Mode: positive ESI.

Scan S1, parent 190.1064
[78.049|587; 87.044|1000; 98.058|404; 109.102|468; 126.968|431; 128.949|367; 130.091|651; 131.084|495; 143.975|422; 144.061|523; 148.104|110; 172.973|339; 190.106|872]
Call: Ion formula probably C8H16NO4+. This scan alone may not settle the call. Much of the strong signal is not assigned to this ion. Retention 3.5 min.

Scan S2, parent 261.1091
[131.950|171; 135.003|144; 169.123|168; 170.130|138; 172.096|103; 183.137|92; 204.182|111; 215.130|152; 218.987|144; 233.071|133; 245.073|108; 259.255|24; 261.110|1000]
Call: Ion formula probably C13H18NaO4+. This scan alone may not settle the call. Retention 4.2 min.

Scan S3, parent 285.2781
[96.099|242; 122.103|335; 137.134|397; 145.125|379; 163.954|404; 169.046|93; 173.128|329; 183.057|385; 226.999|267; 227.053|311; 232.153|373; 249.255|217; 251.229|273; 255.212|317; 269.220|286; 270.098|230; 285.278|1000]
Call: Ion formula probably C18H37O2+. This scan alone may not settle the call. Much of the strong signal is not assigned to this ion. Retention 3.6 min.

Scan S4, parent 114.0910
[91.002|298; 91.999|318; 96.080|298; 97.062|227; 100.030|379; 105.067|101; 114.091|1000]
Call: Ion formula probably C6H12NO+. Retention 4.4 min.

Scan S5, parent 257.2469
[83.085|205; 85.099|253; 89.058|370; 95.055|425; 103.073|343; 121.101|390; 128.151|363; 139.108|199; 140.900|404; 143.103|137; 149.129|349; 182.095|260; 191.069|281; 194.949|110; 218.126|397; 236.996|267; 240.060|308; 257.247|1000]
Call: Ion formula probably C16H33O2+. Much of the strong signal is not assigned to this ion. Retention 3.5 min.

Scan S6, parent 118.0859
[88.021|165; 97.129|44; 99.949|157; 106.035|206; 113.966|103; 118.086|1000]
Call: Composition C5H12NO2+; not identified further. This scan alone may not settle the call. Retention 3.5 min.

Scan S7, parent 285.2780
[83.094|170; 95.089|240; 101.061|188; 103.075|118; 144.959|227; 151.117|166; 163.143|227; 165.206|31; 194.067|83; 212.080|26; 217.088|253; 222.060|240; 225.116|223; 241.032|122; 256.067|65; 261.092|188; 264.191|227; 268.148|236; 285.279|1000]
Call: Fragments with one fitting formula: 101.061 C5H9O2+. No formula scored well. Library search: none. Retention 3.9 min.

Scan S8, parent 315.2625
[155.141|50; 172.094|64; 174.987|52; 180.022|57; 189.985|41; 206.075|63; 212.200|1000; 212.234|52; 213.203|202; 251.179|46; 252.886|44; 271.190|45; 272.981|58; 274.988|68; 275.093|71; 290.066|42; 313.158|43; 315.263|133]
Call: Composition C17H35N2O3+; not identified further. This scan alone may not settle the call. Estimated probability 0.97. Retention 4.1 min.
Ranked candidates for C17H34N2O3 [M+H]+: 2-[3-(decanoylamino)propyl-dimethylazaniumyl]acetate, CCCCCCCCCC(=O)NCCC[N+](C)(C)CC(=O)[O-] (0.47); other (0.53)
Peak formulas, by exact mass: 155.141 = C10H19O+; 212.200 = C13H26NO+; 315.263 = precursor

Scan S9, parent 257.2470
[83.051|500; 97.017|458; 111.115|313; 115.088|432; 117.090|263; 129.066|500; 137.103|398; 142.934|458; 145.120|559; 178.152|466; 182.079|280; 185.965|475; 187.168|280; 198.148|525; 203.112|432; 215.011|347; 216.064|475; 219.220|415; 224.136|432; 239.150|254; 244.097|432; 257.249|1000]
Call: Ion formula probably C16H33O2+. This scan alone may not settle the call. Much of the strong signal is not assigned to this ion. Retention 3.9 min.

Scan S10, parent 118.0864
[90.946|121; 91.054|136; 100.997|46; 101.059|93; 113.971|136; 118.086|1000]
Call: Ion formula probably C5H12NO2+. Retention 3.7 min.

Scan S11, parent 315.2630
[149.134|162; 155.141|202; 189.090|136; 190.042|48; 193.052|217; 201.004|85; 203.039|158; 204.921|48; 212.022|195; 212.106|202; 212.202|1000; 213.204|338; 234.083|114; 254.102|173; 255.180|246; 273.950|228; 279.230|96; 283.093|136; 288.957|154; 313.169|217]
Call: Composition C17H35N2O3+; not identified further. This scan alone may not settle the call. Much of the strong signal is not assigned to this ion. Retention 4.1 min.

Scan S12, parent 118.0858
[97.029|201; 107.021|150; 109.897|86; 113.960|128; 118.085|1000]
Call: Ion formula probably C5H12NO2+. This scan alone may not settle the call. Retention 3.6 min.

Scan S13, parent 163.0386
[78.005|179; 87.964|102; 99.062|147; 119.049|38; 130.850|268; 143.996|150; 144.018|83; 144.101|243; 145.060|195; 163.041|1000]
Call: Losses from the precursor: CO2 to 119.049. No formula scored well. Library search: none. Retention 3.6 min.

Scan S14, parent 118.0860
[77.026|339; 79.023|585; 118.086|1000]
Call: Ion formula probably C5H12NO2+. This scan alone may not settle the call. Retention 3.8 min.

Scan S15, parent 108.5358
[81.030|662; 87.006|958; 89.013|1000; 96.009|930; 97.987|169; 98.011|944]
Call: No formula scored well. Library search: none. Retention 3.7 min.

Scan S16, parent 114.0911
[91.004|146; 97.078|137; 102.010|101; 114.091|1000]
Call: Ion formula probably C6H12NO+. Retention 4.4 min.

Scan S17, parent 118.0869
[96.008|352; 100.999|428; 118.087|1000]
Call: Ion formula probably C5H12NO2+. Retention 3.7 min.

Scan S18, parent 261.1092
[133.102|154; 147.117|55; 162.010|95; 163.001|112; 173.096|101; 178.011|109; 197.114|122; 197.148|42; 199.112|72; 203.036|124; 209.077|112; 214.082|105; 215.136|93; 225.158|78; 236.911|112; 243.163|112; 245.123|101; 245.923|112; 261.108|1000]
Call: Ion formula probably C13H18NaO4+. This scan alone may not settle the call. Retention 4.3 min.

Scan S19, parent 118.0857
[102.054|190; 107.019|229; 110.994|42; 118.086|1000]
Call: Ion formula probably C5H12NO2+. Retention 3.6 min.

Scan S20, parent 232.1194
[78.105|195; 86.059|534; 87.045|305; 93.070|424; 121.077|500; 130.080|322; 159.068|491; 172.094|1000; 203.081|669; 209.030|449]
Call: Fragments with one fitting formula: 93.070 C7H9+, 87.045 C4H7O2+, 86.059 C4H8NO+. No formula scored well. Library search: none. Retention 4.0 min.

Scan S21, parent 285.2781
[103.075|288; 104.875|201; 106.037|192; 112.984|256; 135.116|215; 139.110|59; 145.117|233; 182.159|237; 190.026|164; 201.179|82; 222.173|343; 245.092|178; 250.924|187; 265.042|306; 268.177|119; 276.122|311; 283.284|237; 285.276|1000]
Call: Ion formula probably C18H37O2+. This scan alone may not settle the call. Much of the strong signal is not assigned to this ion. Retention 4.4 min.

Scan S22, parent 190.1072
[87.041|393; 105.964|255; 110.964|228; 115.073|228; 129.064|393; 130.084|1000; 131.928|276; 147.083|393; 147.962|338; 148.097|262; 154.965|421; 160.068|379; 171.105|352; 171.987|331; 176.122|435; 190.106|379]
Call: Ion formula probably C8H16NO4+. This scan alone may not settle the call. Much of the strong signal is not assigned to this ion. Retention 3.6 min.

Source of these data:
Organism or sample type: Homo sapiens
Acquired on: maXis
Material: skin swab, Foot
Time: week 0
Treatment: personal products before study
Clinical group: healthy
Method: C18 positive ESI, maXis Q-TOF
Project: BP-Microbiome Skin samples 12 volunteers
